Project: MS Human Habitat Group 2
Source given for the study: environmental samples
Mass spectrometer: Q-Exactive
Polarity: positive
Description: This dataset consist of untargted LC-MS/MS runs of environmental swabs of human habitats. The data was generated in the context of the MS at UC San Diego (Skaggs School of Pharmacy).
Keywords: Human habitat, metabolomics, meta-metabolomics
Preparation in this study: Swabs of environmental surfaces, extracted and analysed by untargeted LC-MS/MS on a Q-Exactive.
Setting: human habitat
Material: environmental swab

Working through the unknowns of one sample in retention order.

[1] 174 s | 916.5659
[87.0446,28] [C4H7O2+]
[89.0602,100] [C4H9O2+ from *CCOCCO]
[131.0704,7] [C6H11O3+]
[133.0860,63]
[175.0962,4] [C8H15O4+]
[177.1121,15] [C8H17O4+ from *CCOCCOCCOCCO]
[184.1723,6]
Annotation: [M+NH4]+ of C40H82O21, probably OCCOCCOCCOCCOCCOCCOCCOCCOCCOCCOCCOCCOCCOCCOCCOCCOCCOCCOCCOCCO. Class: Organooxygen compounds.
Structure candidates for C40H82O21 [M+NH4]+, most likely first: OCCOCCOCCOCCOCCOCCOCCOCCOCCOCCOCCOCCOCCOCCOCCOCCOCCOCCOCCOCCO 77% | not listed 23%

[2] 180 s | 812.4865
[87.0446,21] [C4H7O2+]
[89.0602,100] [C4H9O2+]
[90.0635,5]
[117.0549,6] [C5H9O3+]
[117.0912,6] [C6H13O2+]
[131.0705,5] [C6H11O3+]
[133.0860,62]
[134.0893,5]
[177.1121,19] [C8H17O4+]
[205.1069,15] [C9H17O5+]
Annotation: Best ion formula, uncertain: C35H74NO19+.
Structure candidates for C35H70O19 [M+NH4]+, most likely first: O=C(O)CCOCCOCCOCCOCCOCCOCCOCCOCCOCCOCCOCCOCCOCCOCCOCCOCCO 13% | COC(=O)COCCOCCOCCOCCOCCOCCOCCOCCOCCOCCOCCOCCOCCOCCOCCOCCO 13% | not listed 74%

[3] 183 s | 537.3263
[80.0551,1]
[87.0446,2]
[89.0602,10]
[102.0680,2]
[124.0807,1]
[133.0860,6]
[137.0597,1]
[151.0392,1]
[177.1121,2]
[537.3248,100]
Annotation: Candidate ion formulas, none certain: C26H49O11+ 0.82. Top candidate: [M+H]+ of C26H48O11. Under C26H49O11+: fragments: 177.1121 C8H17O4+, 151.0392 C8H7O3+, 137.0597 C8H9O2+, 89.0602 C4H9O2+, 87.0446 C4H7O2+. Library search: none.

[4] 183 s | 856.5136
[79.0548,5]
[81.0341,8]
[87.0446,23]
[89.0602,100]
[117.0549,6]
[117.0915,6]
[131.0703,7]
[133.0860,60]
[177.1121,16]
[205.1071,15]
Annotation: Small ions: 131.0703 C6H11O3+, 117.0915 C6H13O2+, 117.0549 C5H9O3+, 89.0602 C4H9O2+, 87.0446 C4H7O2+, 81.0341 C5H5O+, 79.0548 C6H7+. Often a marker: 89.0602 (polyethylene glycol unit); isomers are possible. No confident formula. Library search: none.

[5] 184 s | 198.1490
[93.0704,20] [C7H9+]
[95.0496,24] [C6H7O+]
[95.0860,18] [C7H11+]
[97.0652,16] [C6H9O+]
[107.0859,22] [C8H11+ loss of C3H9NO2]
[109.1015,16] [C8H13+ loss of C3H7NO2]
[135.1168,36] [C10H15+ loss of CH5NO2]
[140.0468,43]
[152.1433,21] [C10H18N+ loss of CH2O2]
[198.1488,100] [precursor]
Annotation: Composition C11H20NO2+; not identified further.
Structure candidates for C11H19NO2 [M+H]+, most likely first: azacyclododecane-2,12-dione, O=C1CCCCCCCCCC(=O)N1 11% | not listed 89%

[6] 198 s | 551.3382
[80.0550,7]
[87.0446,9] [C4H7O2+]
[89.0602,43] [C4H9O2+]
[102.0679,7]
[124.0808,4]
[133.0860,30]
[177.1122,10] [C8H17O4+]
[181.0495,12] [C9H9O4+]
[221.1375,4]
[551.3402,100] [precursor]
Annotation: Likely formula C25H52O11 ([M+Na]+, ion C25H52NaO11+). Class: Organooxygen compounds. Another ion of the same compound would help confirm this.

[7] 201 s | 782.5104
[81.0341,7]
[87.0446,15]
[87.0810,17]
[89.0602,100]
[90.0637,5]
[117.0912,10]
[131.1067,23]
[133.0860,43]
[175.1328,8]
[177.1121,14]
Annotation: Small ions: 131.1067 C7H15O2+, 117.0912 C6H13O2+, 89.0602 C4H9O2+, 87.0810 C5H11O+, 87.0446 C4H7O2+, 81.0341 C5H5O+. Often a marker: 89.0602 (polyethylene glycol unit); isomers are possible. No confident formula. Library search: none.

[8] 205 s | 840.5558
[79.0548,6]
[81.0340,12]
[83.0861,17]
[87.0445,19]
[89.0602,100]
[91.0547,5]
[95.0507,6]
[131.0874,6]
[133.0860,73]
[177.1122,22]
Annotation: Small ions: 91.0547 C7H7+, 89.0602 C4H9O2+, 87.0445 C4H7O2+, 83.0861 C6H11+, 81.0340 C5H5O+, 79.0548 C6H7+. Often a marker: 89.0602 (polyethylene glycol unit); isomers are possible. No confident formula. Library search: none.

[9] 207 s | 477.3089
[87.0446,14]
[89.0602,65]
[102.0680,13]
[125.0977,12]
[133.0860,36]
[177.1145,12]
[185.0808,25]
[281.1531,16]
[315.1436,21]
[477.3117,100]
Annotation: Small ions: 89.0602 C4H9O2+, 87.0446 C4H7O2+. Often a marker: 89.0602 (polyethylene glycol unit); isomers are possible. No confident formula. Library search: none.

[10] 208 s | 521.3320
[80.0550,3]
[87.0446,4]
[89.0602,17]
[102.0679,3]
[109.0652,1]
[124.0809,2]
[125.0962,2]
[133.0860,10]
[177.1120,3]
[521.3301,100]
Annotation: Small ions: 125.0962 C8H13O+, 109.0652 C7H9O+, 89.0602 C4H9O2+, 87.0446 C4H7O2+. Often a marker: 89.0602 (polyethylene glycol unit); isomers are possible. No confident formula. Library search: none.

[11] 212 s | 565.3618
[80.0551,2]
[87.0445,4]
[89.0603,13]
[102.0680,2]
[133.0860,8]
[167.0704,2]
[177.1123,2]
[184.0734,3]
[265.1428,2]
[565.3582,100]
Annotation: Small ions: 89.0603 C4H9O2+, 87.0445 C4H7O2+. Often a marker: 89.0603 (polyethylene glycol unit); isomers are possible. No confident formula. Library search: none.

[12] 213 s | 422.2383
[83.0860,40] [C6H11+]
[143.0702,42] [C7H11O3+]
[175.0965,53] [C8H15O4+]
[189.1120,43] [C9H17O4+]
[213.1120,100] [C11H17O4+]
[217.1069,61] [C10H17O5+]
[227.1275,80] [C12H19O4+]
[231.1224,83] [C11H19O5+]
[245.1380,75] [C12H21O5+]
[387.2010,83] [C19H31O8+ loss of H2O + NH3]
Annotation: Best ion formula, uncertain: C19H36NO9+.

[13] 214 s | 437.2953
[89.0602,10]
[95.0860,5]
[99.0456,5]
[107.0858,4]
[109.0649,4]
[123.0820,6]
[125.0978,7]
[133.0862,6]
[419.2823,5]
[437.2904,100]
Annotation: Small ions: 109.0649 C7H9O+, 107.0858 C8H11+, 95.0860 C7H11+, 89.0602 C4H9O2+. Often a marker: 89.0602 (polyethylene glycol unit); isomers are possible. No confident formula. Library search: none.

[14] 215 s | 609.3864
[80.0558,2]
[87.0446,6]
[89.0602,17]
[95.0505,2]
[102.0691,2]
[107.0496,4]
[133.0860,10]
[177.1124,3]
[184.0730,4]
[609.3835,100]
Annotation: Small ions: 107.0496 C7H7O+, 89.0602 C4H9O2+, 87.0446 C4H7O2+. Often a marker: 89.0602 (polyethylene glycol unit); isomers are possible. No confident formula. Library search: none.

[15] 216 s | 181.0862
[93.0704,25] [C7H9+ loss of C3H4O3]
[95.0496,48] [C6H7O+ loss of C4H6O2]
[99.0445,49] [C5H7O2+ loss of C5H6O]
[107.0871,21]
[121.0650,29] [C8H9O+ loss of C2H4O2]
[123.0443,52] [C7H7O2+ loss of C3H6O]
[123.0806,25] [C8H11O+ loss of C2H2O2]
[135.0805,100] [C9H11O+ loss of CH2O2]
[163.0753,61] [C10H11O2+ loss of H2O]
[181.0858,50] [precursor]
Annotation: Composition C10H13O3+; not identified further. This scan alone may not settle the call.

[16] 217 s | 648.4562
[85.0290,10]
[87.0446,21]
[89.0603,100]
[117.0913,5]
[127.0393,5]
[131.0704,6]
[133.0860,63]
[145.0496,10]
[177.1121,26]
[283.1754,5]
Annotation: Small ions: 131.0704 C6H11O3+, 127.0393 C6H7O3+, 117.0913 C6H13O2+, 89.0603 C4H9O2+, 87.0446 C4H7O2+, 85.0290 C4H5O2+. Often a marker: 89.0603 (polyethylene glycol unit); isomers are possible. No confident formula. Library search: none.

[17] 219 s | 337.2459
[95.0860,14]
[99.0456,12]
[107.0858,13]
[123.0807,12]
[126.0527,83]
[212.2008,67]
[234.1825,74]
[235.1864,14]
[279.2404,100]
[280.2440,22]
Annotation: Small ions: 123.0807 C8H11O+, 107.0858 C8H11+, 95.0860 C7H11+. No confident formula. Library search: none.

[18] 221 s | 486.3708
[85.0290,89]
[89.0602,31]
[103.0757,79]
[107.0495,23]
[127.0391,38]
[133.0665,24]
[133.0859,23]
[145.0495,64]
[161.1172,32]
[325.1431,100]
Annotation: Small ions: 127.0391 C6H7O3+, 107.0495 C7H7O+, 103.0757 C5H11O2+, 89.0602 C4H9O2+, 85.0290 C4H5O2+. Often a marker: 89.0602 (polyethylene glycol unit); isomers are possible. No confident formula. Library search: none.

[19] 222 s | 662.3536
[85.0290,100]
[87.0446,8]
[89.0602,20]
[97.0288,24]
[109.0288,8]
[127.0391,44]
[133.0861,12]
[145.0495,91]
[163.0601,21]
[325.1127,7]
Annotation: Candidate ion formulas, none certain: C35H52NO11+ 0.57. Under C35H52NO11+: peaks explained: 325.1127 C12H21O10+, 163.0601 C6H11O5+, 145.0495 C6H9O4+, 127.0391 C6H7O3+, 109.0288 C6H5O2+, 97.0288 C5H5O2+, 89.0602 C4H9O2+, 87.0446 C4H7O2+, 85.0290 C4H5O2+. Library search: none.

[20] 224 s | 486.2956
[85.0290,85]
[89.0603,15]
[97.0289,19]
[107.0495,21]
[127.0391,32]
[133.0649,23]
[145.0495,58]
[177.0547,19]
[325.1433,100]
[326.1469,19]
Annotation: Small ions: 127.0391 C6H7O3+, 107.0495 C7H7O+, 97.0289 C5H5O2+, 89.0603 C4H9O2+, 85.0290 C4H5O2+. Often a marker: 89.0603 (polyethylene glycol unit); isomers are possible. No confident formula. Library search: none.

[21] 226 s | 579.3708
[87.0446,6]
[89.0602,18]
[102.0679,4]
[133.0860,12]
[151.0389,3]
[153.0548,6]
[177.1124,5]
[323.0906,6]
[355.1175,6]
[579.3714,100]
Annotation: Small ions: 153.0548 C8H9O3+, 89.0602 C4H9O2+, 87.0446 C4H7O2+. Often a marker: 89.0602 (polyethylene glycol unit); isomers are possible. No confident formula. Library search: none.

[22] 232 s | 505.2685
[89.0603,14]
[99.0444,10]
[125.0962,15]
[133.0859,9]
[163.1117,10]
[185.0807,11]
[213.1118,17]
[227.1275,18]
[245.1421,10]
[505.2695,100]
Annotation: Small ions: 125.0962 C8H13O+, 99.0444 C5H7O2+, 89.0603 C4H9O2+. Often a marker: 89.0603 (polyethylene glycol unit); isomers are possible. No confident formula. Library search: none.

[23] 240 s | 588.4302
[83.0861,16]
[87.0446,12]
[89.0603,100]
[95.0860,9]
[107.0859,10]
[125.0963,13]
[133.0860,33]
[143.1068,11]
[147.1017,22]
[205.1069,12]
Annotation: Small ions: 147.1017 C7H15O3+, 143.1068 C8H15O2+, 125.0963 C8H13O+, 107.0859 C8H11+, 95.0860 C7H11+, 89.0603 C4H9O2+, 87.0446 C4H7O2+, 83.0861 C6H11+. Often a marker: 89.0603 (polyethylene glycol unit); isomers are possible. No confident formula. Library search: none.

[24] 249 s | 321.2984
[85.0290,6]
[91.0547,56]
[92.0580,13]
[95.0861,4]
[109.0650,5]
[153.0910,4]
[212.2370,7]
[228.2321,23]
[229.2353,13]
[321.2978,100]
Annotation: Small ions: 109.0650 C7H9O+, 95.0861 C7H11+, 91.0547 C7H7+, 85.0290 C4H5O2+. Often a marker: 91.0547 (benzyl or tropylium); isomers are possible. No confident formula. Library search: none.

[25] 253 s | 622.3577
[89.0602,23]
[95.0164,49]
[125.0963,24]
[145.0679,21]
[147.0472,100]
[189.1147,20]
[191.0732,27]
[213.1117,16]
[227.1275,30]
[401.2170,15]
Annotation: Small ions: 125.0963 C8H13O+, 89.0602 C4H9O2+. Often a marker: 89.0602 (polyethylene glycol unit); isomers are possible. No confident formula. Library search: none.

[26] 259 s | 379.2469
[93.0704,32] [C7H9+]
[95.0861,35] [C7H11+]
[107.0859,32] [C8H11+]
[109.1015,23] [C8H13+]
[121.1014,32] [C9H13+]
[125.0599,27] [C7H9O2+]
[125.0978,36]
[133.1012,23]
[183.1381,32] [C11H19O2+]
[209.1172,100] [C12H17O3+]
Annotation: Likely formula C22H34O5 ([M+H]+, ion C22H35O5+).

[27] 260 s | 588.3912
[89.0602,36] [C4H9O2+]
[107.0858,7] [C8H11+]
[125.0962,11] [C8H13O+]
[133.0860,27]
[145.0858,6] [C7H13O3+]
[171.1379,100] [C10H19O2+]
[172.1413,11]
[177.1124,7] [C8H17O4+]
[189.1122,6] [C9H17O4+]
[227.1312,5]
Annotation: [M+NH4]+ of C27H54O12; a weak lead is CCCCCCCC(=O)OCCOCCOCCOCCOCC(O)COCCOCCOCCOCCO or something close to it. Class: Glycerolipids.
Structure candidates for C27H54O12 [M+NH4]+, most likely first: CCCCCCCC(=O)OCCOCCOCCOCCOCC(O)COCCOCCOCCOCCO 30% | CCCCCCCC(=O)OCCOCC(O)COCCOCCOCCOCCOCCOCCOCCO (in silico) 3% | not listed 67%

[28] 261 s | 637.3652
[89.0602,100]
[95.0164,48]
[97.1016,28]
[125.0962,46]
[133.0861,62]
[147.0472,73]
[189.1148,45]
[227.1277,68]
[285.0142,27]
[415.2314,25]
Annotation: Small ions: 125.0962 C8H13O+, 97.1016 C7H13+, 89.0602 C4H9O2+. Often a marker: 89.0602 (polyethylene glycol unit); isomers are possible. No confident formula. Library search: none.

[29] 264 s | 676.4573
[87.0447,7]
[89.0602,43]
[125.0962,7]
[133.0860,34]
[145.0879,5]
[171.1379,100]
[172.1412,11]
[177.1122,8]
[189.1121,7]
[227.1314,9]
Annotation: Small ions: 125.0962 C8H13O+, 89.0602 C4H9O2+, 87.0447 C4H7O2+. Often a marker: 89.0602 (polyethylene glycol unit); isomers are possible. No confident formula. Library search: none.

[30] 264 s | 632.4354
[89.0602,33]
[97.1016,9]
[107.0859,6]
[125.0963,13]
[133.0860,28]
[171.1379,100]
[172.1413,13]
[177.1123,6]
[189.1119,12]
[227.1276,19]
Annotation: Candidate ion formulas, none certain: C33H62NO10+ 0.51. Top candidate: [M+NH4]+ of C33H58O10. Under C33H62NO10+: fragments: 227.1276 C12H19O4+, 189.1119 C9H17O4+, 177.1123 C8H17O4+, 171.1379 C10H19O2+, 125.0963 C8H13O+, 107.0859 C8H11+, 97.1016 C7H13+, 89.0602 C4H9O2+. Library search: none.

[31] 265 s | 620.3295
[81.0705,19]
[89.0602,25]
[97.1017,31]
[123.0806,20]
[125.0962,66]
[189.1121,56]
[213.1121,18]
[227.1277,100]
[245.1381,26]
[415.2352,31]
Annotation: Small ions: 125.0962 C8H13O+, 123.0806 C8H11O+, 97.1017 C7H13+, 89.0602 C4H9O2+, 81.0705 C6H9+. Often a marker: 89.0602 (polyethylene glycol unit); isomers are possible. Candidate ion formulas, none certain: C33H47N3NaO7+ 0.34; C29H50NO13+ 0.12. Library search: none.

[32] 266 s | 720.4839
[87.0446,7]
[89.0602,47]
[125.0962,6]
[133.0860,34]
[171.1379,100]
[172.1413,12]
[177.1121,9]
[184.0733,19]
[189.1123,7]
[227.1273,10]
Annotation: Small ions: 125.0962 C8H13O+, 89.0602 C4H9O2+, 87.0446 C4H7O2+. Often a marker: 89.0602 (polyethylene glycol unit); isomers are possible. No confident formula. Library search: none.

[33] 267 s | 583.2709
[89.0602,20] [C4H9O2+]
[99.0455,13]
[107.0859,14] [C8H11+]
[123.0807,12] [C8H11O+]
[125.0963,19] [C8H13O+]
[133.0860,13]
[211.0942,14] [C9H16NaO4+]
[227.1275,14] [C12H19O4+]
[395.1664,16]
[583.2703,100] [precursor]
Annotation: Best ion formula, uncertain: C27H44NaO12+.

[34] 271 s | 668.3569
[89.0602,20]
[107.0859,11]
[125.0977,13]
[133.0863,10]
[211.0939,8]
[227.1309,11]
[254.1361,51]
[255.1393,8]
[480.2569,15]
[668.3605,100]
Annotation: Small ions: 107.0859 C8H11+, 89.0602 C4H9O2+. Often a marker: 89.0602 (polyethylene glycol unit); isomers are possible. No confident formula. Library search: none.
